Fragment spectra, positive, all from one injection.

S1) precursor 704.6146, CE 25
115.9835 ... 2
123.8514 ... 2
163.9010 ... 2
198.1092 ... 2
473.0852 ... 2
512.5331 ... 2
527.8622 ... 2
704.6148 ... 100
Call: Ion formula C42H83NNaO5+; adduct and structure open. Another ion of the same compound would help confirm this. It comes off at 22.2 min.

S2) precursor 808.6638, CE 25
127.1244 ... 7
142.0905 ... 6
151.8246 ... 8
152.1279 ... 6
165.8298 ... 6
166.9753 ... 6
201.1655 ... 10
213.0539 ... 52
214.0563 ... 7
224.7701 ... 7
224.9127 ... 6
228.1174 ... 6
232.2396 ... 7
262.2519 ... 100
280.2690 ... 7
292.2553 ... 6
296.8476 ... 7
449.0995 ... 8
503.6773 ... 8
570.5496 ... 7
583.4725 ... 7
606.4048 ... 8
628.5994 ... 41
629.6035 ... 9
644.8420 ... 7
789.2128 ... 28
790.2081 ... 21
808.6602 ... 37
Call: Best ion formula, uncertain: C48H90NO8+. Another ion of the same compound would help confirm this. Estimated probability 0.53. It comes off at 21.6 min.
Peak assignments: 213.0539 C13H9O3+ | 262.2519 C18H32N+ | 628.5994 C42H78NO2+ | 808.6602 C48H90NO8+ (precursor)

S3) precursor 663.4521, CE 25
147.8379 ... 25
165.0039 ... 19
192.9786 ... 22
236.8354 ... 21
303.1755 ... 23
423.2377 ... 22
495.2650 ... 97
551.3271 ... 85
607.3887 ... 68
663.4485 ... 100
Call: Ion formula C42H64O4P+; adduct and structure open. This scan alone may not settle the call. It comes off at 22.6 min.

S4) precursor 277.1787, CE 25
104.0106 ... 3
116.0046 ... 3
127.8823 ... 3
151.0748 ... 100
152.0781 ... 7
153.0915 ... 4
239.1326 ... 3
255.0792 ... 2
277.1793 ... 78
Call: Best ion formula, uncertain: C17H25O3+. This scan alone may not settle the call. Estimated probability 0.68. It comes off at 20.8 min.
Peak assignments: 151.0748 C9H11O2+ | 277.1793 C17H25O3+ (precursor)

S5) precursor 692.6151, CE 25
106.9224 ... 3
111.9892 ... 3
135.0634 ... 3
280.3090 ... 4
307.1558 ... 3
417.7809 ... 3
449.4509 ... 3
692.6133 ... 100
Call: Ion formula C41H83NNaO5+; adduct and structure open. Another ion of the same compound would help confirm this. It comes off at 22.2 min.

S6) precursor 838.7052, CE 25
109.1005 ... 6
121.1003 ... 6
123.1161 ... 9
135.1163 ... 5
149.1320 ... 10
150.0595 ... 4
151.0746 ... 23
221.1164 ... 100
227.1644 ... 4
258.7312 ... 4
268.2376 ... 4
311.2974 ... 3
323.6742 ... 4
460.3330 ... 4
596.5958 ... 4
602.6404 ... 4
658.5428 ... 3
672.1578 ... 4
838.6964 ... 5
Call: By mass alone: 151.0746 C9H11O2+, 149.1320 C11H17+, 135.1163 C10H15+, 123.1161 C9H15+, 121.1003 C9H13+, 109.1005 C8H13+. Formula: undetermined. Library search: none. It comes off at 24.7 min.

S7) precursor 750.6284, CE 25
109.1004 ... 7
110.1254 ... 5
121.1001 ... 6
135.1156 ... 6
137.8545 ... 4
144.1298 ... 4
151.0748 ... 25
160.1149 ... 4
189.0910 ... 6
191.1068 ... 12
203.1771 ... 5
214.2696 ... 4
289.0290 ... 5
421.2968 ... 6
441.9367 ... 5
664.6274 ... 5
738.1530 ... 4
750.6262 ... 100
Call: Neutral losses: C3H2O3 to 664.6274. By mass alone: 151.0748 C9H11O2+, 121.1001 C9H13+, 109.1004 C8H13+. Formula: undetermined. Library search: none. It comes off at 24.7 min.

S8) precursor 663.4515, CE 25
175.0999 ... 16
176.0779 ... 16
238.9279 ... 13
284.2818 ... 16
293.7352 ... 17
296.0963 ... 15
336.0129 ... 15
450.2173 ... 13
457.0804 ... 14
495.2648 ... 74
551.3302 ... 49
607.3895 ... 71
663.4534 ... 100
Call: Ion formula C42H64O4P+; adduct and structure open. This scan alone may not settle the call. It comes off at 25.1 min.

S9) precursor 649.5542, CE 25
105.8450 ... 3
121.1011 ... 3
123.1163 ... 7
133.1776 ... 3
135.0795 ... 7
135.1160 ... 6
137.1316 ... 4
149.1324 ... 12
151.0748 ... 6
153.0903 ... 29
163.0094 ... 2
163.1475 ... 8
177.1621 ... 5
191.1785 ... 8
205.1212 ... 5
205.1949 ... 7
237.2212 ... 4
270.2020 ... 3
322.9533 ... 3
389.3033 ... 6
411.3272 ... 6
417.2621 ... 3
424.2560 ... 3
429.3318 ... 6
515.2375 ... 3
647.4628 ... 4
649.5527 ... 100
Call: C44H73O3+; most likely C44H72O3 as [M+H]+. No structure assigned. Another ion of the same compound would help confirm this. Estimated probability 0.82. It comes off at 25.4 min.
Peak assignments: 121.1011 C9H13+ | 123.1163 C9H15+ | 135.0795 C9H11O+ | 135.1160 C10H15+ | 137.1316 C10H17+ | 149.1324 C11H17+ | 151.0748 C9H11O2+ | 153.0903 C9H13O2+ | 163.1475 C12H19+ | 177.1621 C13H21+ | 191.1785 C14H23+ | 205.1212 C13H17O2+ | 205.1949 C15H25+ | 389.3033 C25H41O3+ | 649.5527 C44H73O3+ (precursor)

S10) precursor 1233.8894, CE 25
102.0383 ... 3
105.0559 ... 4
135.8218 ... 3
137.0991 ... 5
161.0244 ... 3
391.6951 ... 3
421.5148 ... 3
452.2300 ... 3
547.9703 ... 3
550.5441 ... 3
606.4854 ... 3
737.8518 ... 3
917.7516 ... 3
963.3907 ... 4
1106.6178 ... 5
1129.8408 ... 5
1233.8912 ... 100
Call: Best ion formula, uncertain: C63H117N12O12+. It comes off at 25.3 min.

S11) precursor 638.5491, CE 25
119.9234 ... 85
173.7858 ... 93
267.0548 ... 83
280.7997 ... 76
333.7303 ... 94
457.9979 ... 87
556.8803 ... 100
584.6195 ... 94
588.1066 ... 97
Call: Reads as inorganic or metal-containing ion. Estimated probability 0.65. It comes off at 23.4 min.

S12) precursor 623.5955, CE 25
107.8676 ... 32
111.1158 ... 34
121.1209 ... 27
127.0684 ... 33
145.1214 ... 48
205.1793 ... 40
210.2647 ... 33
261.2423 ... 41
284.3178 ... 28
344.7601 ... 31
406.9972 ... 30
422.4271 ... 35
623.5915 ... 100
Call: Best ion formula, uncertain: C40H79O4+. It comes off at 24.9 min.

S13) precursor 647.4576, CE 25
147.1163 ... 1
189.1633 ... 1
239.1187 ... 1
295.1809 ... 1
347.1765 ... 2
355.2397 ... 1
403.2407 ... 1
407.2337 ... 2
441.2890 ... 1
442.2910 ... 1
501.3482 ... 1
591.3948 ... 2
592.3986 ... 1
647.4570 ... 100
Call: C42H64O3P+; most likely C42H63O3P as [M+H]+. No structure assigned. Likely class: Benzene and substituted derivatives. Estimated probability 0.82. It comes off at 25.0 min.
Peak assignments: 147.1163 C11H15+ | 189.1633 C14H21+ | 355.2397 C27H31+ | 501.3482 C31H50O3P+ | 591.3948 C38H56O3P+ loss of C4H8 | 647.4570 C42H64O3P+ (precursor)

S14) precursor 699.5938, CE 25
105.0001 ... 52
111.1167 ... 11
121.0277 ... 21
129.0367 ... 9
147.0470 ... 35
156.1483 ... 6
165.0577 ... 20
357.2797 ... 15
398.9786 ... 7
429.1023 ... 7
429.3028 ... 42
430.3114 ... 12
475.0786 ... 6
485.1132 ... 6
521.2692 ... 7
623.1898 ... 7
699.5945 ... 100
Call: By mass alone: 156.1483 C8H18N3+, 111.1167 C8H15+. Formula: undetermined. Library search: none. It comes off at 24.0 min.

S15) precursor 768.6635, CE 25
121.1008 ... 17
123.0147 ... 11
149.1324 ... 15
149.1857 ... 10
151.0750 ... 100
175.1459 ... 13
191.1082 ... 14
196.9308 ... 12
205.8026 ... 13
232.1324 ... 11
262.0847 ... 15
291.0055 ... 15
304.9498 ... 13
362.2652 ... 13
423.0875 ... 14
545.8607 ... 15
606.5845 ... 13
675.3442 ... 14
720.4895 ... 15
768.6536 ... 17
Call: Best ion formula, uncertain: C53H86NO2+. It comes off at 22.8 min.

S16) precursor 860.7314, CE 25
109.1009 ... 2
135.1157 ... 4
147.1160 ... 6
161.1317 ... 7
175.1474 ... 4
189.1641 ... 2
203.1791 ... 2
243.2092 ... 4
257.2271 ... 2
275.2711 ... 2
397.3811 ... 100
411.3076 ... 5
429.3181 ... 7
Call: C53H98NO7+; most likely C53H94O7 as [M+NH4]+. No structure assigned. Likely class: Steroids and steroid derivatives. Estimated probability 0.95. It comes off at 24.5 min.
Peak assignments: 135.1157 C10H15+ | 147.1160 C11H15+ | 161.1317 C12H17+ | 397.3811 C29H49+ | 411.3076 C24H43O5+ | 429.3181 C24H45O6+
Structure candidates for C53H94O7 [M+NH4]+, most likely first: CCCCCCCCCCCCCCCCCC(=O)OCC1OC(OC2CCC3(C)C(=CCC4C3CCC3(C)C(C(C)CCC(CC)C(C)C)CCC43)C2)C(O)C(O)C1O, p=0.30 | CCCCCCCCCCCCCCCCCC(=O)OC1C(CO)OC(OC2CCC3(C)C(=CCC4C3CCC3(C)C(C(C)CCC(CC)C(C)C)CCC43)C2)C(O)C1O (in silico), p=0.03 | not listed, p=0.67

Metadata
Species: Hevea spruceana
Acquired on: Thermo LTQ XL
Method: positive mode, reversed phase C18
Material: latex
This injection: chromatography: Reversed phase; CERI L-column3 C18 Metal-Free column (100 x 2mm, 2µm); species: H. spruceana; sample source: Latex
Study: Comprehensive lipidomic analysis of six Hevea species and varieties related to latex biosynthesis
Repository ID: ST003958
